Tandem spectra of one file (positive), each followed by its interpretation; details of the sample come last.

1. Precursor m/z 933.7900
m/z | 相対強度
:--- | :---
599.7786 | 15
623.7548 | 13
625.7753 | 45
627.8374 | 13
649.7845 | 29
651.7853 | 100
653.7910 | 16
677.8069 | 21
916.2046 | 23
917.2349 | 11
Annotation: Ion formula probably C59H106NaO6+. Another ion of the same compound would help confirm this. Elutes at 4306 s.

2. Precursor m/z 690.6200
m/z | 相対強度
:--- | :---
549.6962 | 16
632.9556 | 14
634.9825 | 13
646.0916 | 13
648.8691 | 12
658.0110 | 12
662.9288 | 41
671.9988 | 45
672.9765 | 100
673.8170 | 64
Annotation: Ion formula probably C47H80NO2+. A better scan would help confirm this. Elutes at 4349 s.

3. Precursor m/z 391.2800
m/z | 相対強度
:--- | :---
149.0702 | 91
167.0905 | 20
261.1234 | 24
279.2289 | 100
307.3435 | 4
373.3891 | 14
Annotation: Ion formula probably C24H39O4+. A better scan would help confirm this. Some main peaks are unassigned, so the spectrum may be mixed. Elutes at 4422 s.

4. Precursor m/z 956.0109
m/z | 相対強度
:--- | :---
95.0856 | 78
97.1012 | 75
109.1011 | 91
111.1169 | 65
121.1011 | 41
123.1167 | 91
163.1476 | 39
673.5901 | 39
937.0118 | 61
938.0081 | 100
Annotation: Mass differences fit H2O to 938.0081. Low-mass fragments fit 123.1167 C9H15+, 121.1011 C9H13+, 111.1169 C8H15+, 109.1011 C8H13+, 97.1012 C7H13+, 95.0856 C7H11+. Elutes at 4482 s.

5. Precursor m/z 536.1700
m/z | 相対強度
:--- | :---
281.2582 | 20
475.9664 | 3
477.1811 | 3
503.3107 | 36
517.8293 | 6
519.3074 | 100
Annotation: Likely siloxane background ion. A better scan would help confirm this. Estimated probability 0.93. Elutes at 4744 s.

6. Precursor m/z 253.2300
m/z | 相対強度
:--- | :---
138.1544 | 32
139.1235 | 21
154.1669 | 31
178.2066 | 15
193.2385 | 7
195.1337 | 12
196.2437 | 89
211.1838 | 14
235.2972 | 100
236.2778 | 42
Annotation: Mass differences fit C3H6 to 211.1838. Low-mass fragments fit 139.1235 C8H15N2+. Elutes at 4788 s.

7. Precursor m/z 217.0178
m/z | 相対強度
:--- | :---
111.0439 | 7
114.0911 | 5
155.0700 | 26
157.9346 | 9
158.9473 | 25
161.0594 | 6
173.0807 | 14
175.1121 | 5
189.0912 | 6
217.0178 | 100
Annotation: No annotation. Elutes at 4889 s.

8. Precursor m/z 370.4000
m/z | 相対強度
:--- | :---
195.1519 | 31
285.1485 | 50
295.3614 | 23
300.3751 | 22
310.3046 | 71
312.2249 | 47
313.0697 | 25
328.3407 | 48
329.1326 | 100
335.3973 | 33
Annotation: Not annotated. Elutes at 4929 s.

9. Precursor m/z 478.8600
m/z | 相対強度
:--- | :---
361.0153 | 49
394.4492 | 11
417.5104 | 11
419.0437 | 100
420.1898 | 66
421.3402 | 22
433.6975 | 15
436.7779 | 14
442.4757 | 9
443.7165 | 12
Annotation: Likely inorganic or metal-containing ion. A better scan would help confirm this. Estimated probability 0.78. Elutes at 4951 s.

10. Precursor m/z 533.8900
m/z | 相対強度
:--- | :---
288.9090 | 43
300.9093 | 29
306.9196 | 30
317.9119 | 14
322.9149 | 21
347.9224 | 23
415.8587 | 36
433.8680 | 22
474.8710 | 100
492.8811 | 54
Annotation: Likely inorganic or metal-containing ion. Estimated probability 0.80. Elutes at 4954 s.

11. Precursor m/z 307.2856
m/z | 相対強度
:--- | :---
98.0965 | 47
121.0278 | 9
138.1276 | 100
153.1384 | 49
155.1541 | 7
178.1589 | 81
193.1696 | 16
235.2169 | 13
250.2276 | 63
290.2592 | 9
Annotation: Tentatively CCC1CC(=NN=C2CC(C)(C)NC(C)(C)C2)CC(C)(C)N1 or a related isomer (C18H34N4, [M+H]+). Estimated probability 0.51. Elutes at 5115 s.
Possible structures for C18H34N4 [M+H]+ (probability): 0.22 CC1(C)CC(=NN=C2CC(C)(C)NC(C)(C)C2)CC(C)(C)N1 | 0.09 CCC1CC(=NN=C2CC(C)(C)NC(C)(C)C2)CC(C)(C)N1 | 0.69 other
Peak assignments: 98.0965 C6H12N+ | 138.1276 C9H16N+ | 153.1384 C9H17N2+ | 155.1541 C9H19N2+ | 178.1589 C12H20N+ | 193.1696 C12H21N2+ | 235.2169 C15H27N2+ loss of C3H8N2 | 250.2276 C15H28N3+ loss of C3H7N | 290.2592 C18H32N3+ loss of NH3

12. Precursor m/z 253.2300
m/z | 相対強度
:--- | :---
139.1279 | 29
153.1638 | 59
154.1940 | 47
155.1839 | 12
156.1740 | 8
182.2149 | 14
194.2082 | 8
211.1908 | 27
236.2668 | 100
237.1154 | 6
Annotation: No confident match or formula. Elutes at 5131 s.

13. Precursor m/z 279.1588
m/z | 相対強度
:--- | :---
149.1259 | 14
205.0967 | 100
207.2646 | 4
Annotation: Ion formula probably C16H23O4+. A better scan would help confirm this. Some main peaks are unassigned, so the spectrum may be mixed. Elutes at 5179 s.

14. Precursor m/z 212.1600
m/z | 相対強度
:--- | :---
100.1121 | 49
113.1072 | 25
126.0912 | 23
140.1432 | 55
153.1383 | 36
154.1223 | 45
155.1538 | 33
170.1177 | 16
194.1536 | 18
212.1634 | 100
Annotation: Unknown. Elutes at 5202 s.

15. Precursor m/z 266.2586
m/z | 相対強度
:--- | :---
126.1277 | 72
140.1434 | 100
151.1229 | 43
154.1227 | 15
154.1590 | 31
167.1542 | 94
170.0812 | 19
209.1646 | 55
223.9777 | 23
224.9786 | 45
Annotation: Low-mass fragments fit 167.1542 C10H19N2+, 154.1590 C10H20N+, 151.1229 C9H15N2+, 140.1434 C9H18N+, 126.1277 C8H16N+. Ranked ion formulas (unconfirmed): C16H32N3+, score 0.10. Elutes at 5300 s.

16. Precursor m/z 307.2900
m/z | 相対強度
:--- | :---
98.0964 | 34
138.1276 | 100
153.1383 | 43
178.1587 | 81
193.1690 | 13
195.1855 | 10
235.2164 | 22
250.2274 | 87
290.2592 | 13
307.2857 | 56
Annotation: Low-mass fragments fit 98.0964 C6H12N+. Elutes at 5301 s.

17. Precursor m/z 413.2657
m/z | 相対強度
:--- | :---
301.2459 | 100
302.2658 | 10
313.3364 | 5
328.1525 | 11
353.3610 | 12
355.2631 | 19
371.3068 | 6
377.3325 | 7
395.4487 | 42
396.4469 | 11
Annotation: Ion formula probably C24H38NaO4+. Another ion of the same compound would help confirm this. Elutes at 5333 s.

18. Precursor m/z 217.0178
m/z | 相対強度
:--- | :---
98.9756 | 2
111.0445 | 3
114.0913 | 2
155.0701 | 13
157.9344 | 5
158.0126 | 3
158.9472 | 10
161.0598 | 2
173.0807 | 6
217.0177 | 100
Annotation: Unassigned. Elutes at 5340 s.

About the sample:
Organism or sample type: Homo sapiens
Mass spectrometer: LTQ Orbitrap Velos
Study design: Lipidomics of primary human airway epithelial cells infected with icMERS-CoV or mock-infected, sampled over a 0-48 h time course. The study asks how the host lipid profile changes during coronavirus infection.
Time: 36 h
Treatment: mock infection
Material: primary human airway epithelial cells
Method: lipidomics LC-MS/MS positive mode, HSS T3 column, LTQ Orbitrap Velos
Dataset: Primary human airway epithelial cells lipidome response to an icMERS coronavirus MHAE003
Tags: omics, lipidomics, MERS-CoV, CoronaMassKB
